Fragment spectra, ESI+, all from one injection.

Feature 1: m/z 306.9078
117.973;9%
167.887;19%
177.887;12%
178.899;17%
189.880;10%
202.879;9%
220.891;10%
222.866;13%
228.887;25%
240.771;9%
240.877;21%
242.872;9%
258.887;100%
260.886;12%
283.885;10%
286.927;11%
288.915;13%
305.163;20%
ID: Reads as inorganic or metal-containing ion. (p = 0.65). It comes off at 614 s.

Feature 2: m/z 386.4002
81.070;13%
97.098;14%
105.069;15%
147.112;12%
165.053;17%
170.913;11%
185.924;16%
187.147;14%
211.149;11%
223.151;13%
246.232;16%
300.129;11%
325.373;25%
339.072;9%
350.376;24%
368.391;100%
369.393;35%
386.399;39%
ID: Small ions: 147.112 C6H15N2O2+, 105.069 C8H9+, 81.070 C6H9+. Formula: undetermined. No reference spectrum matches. It comes off at 699 s.

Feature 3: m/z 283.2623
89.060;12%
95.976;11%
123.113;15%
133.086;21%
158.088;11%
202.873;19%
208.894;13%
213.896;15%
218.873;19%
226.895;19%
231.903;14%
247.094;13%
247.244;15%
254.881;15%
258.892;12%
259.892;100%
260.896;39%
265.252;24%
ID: Ion formula probably C18H35O2+. Some main peaks are unassigned, so the spectrum may be mixed. It comes off at 756 s.

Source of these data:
Source: Homo sapiens
MS platform: maXis
Preparation in this study: Fecal swab heads extracted with 90% ethanol-water, sonicated, dried and resuspended; reverse-phase C18 UHPLC on Bruker Impact HD qTOF, positive ESI, data-dependent MS/MS.
Sample: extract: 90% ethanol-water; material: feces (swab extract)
Data set: AMG Veg 500 09222016
Accession: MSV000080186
